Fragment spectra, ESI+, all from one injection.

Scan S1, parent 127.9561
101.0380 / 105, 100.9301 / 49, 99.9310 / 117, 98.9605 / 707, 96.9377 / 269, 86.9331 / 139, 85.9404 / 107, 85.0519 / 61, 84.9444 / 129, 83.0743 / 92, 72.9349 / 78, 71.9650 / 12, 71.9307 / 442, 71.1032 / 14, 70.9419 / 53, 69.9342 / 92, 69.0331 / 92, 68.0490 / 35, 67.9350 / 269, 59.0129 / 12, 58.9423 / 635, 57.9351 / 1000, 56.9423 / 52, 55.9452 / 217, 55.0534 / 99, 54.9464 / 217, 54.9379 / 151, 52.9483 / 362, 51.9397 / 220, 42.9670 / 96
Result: Likely inorganic or metal-containing ion. RT 16.9 min.

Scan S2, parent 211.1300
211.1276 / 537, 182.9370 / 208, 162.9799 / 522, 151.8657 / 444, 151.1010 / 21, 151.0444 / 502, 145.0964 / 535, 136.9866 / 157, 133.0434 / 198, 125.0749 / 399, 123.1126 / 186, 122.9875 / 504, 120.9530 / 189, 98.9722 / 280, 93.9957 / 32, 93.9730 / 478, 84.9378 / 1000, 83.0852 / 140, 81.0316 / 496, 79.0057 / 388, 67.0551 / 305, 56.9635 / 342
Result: Small ions: 145.0964 C6H13N2O2+, 83.0852 C6H11+. No formula scored well. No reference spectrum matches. RT 19.2 min.

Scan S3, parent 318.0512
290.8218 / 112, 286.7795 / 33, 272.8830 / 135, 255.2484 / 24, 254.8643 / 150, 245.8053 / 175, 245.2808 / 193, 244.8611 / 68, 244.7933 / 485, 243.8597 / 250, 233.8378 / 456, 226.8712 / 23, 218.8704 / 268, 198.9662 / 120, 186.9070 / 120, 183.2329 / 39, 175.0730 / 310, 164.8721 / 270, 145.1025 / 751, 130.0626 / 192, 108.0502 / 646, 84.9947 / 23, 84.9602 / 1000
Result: The ion is C12H13N3NaO4S+. Another ion of the same compound would help confirm this. Much of the strong signal is not assigned to this ion. RT 17.5 min.

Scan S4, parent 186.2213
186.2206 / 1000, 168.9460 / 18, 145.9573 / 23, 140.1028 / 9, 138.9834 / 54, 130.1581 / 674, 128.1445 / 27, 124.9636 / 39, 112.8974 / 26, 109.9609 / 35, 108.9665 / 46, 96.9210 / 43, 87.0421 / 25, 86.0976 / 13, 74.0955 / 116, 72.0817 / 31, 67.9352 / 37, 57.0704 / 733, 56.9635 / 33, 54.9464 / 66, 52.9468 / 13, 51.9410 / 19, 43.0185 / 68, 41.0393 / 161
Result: Ion formula probably C12H28N+. This spectrum alone may not be enough to confirm it. RT 18.0 min.
Annotated peaks: 186.2206: C12H28N+ precursor | 130.1581: C8H20N+ (C4H8 lost) | 74.0955: C4H12N+ (C8H16 lost) | 57.0704: C4H9+ (C8H19N lost) | 41.0393: C3H5+ (C9H23N lost)

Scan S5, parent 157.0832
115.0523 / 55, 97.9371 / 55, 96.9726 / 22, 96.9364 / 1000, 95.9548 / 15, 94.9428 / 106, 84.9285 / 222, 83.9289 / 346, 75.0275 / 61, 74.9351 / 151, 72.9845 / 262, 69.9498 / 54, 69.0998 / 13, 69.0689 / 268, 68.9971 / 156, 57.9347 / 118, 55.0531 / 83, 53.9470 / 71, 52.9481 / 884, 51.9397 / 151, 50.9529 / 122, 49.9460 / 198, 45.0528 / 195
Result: Likely inorganic or metal-containing ion. RT 16.5 min.

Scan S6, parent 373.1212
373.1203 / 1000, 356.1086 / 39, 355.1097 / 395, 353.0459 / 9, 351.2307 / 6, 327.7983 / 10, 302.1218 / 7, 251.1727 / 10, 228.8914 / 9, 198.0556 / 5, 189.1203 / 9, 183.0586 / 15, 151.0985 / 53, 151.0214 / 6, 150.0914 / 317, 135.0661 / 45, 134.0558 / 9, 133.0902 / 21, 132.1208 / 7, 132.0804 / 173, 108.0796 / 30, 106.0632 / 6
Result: Likely Hydroxypioglitazone, CC(O)c1ccc(CCOc2ccc(CC3SC(=O)NC3=O)cc2)nc1 (C19H20N2O4S, [M+H]+). RT 18.8 min.
Annotated peaks: 373.1203: C19H21N2O4S+ precursor | 355.1097: C19H19N2O3S+ (H2O lost) | 151.0985: C9H13NO+• | 150.0914: C9H12NO+ from *CCc1ccc(C(C)O)cn1 | 132.0804: C9H10N+ | 108.0796: C7H10N+
Chance of each structure for C19H20N2O4S [M+H]+: Hydroxypioglitazone, CC(O)c1ccc(CCOc2ccc(CC3SC(=O)NC3=O)cc2)nc1: 0.83 | CCc1ccc(C(O)COc2ccc(CC3SC(=O)NC3=O)cc2)nc1: 0.06 | something else: 0.11

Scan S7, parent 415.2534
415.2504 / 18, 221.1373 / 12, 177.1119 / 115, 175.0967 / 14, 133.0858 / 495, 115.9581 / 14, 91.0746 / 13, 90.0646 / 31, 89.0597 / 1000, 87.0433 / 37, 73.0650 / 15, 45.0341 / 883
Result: [M+H]+ of C18H38O10; a weak lead is Nonaethylene glycol, OCCOCCOCCOCCOCCOCCOCCOCCOCCO or something close to it. Class: Organooxygen compounds. RT 18.4 min.
Annotated peaks: 415.2504: C18H39O10+ precursor | 177.1119: C8H17O4+ | 133.0858: C6H13O3+ | 89.0597: C4H9O2+ | 45.0341: C2H5O+
Chance of each structure for C18H38O10 [M+H]+: Nonaethylene glycol, OCCOCCOCCOCCOCCOCCOCCOCCOCCO: 0.36 | something else: 0.64

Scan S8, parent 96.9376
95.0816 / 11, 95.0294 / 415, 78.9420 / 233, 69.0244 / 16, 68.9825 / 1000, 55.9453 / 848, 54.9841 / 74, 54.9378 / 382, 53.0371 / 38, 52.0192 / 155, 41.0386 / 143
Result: Likely inorganic or metal-containing ion. RT 16.9 min.

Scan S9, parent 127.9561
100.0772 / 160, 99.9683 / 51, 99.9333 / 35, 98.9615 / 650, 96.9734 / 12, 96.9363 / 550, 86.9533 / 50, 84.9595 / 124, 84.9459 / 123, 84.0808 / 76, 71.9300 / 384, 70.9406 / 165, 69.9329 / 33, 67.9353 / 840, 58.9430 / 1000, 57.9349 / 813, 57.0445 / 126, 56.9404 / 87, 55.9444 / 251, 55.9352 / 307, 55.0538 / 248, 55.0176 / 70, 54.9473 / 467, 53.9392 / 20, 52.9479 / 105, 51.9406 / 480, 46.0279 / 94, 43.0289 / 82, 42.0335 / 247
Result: Likely inorganic or metal-containing ion. RT 18.8 min.

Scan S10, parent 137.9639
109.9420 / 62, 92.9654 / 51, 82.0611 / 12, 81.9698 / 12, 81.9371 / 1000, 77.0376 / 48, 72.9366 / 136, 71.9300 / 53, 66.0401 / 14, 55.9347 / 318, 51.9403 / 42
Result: Likely inorganic or metal-containing ion. RT 17.3 min.

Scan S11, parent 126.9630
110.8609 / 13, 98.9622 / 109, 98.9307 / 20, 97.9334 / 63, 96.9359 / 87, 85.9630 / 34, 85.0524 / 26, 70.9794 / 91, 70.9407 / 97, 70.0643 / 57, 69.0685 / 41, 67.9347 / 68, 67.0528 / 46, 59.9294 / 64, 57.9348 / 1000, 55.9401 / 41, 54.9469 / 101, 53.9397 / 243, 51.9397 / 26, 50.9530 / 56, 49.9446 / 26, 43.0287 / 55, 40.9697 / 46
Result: Likely inorganic or metal-containing ion. RT 17.7 min.

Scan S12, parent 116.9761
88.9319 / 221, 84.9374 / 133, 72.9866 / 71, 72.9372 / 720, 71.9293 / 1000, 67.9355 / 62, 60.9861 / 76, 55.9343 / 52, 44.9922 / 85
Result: Likely inorganic or metal-containing ion. RT 17.3 min.

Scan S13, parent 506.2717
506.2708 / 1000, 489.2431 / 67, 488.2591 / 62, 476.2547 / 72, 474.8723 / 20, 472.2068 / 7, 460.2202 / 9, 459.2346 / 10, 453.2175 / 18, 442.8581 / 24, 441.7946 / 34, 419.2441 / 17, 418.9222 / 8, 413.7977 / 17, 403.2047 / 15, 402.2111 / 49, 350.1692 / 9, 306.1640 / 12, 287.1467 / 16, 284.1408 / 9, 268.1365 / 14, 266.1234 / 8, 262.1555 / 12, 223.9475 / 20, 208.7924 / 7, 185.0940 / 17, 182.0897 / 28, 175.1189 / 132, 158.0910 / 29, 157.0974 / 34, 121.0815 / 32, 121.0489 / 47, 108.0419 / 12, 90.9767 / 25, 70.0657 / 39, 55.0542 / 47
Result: Neutral losses: NH3 to 489.2431, H2O to 488.2591. Small ions: 70.0657 C4H8N+, 55.0542 C4H7+. No formula scored well. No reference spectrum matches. RT 17.9 min.

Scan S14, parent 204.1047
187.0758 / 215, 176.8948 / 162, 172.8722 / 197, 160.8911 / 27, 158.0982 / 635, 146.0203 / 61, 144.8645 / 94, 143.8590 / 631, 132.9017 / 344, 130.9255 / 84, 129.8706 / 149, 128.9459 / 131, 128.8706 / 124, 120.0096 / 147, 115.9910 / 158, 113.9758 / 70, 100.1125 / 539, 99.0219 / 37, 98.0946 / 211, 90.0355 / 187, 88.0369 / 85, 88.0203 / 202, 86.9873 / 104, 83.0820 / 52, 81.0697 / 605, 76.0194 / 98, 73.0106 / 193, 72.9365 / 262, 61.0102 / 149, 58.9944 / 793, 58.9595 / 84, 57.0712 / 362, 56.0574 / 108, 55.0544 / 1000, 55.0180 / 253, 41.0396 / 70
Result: C9H18NO2S+; most likely C9H17NO2S as [M+H]+. No structure assigned. RT 18.3 min.

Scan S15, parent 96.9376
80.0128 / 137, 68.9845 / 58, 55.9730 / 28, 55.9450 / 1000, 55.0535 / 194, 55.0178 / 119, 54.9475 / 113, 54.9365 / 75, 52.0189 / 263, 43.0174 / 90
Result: No formula scored well. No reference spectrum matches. RT 18.9 min.

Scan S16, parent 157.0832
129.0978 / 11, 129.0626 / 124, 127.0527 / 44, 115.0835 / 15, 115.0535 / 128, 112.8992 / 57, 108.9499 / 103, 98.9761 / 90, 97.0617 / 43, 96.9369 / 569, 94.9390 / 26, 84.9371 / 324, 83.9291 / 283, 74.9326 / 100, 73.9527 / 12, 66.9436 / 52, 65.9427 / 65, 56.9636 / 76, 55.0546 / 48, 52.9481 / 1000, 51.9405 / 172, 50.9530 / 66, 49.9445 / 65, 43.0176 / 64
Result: Likely inorganic or metal-containing ion. RT 18.6 min.

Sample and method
Species: Homo sapiens
Instrument: 6545 Q-TOF LC/MS
Study: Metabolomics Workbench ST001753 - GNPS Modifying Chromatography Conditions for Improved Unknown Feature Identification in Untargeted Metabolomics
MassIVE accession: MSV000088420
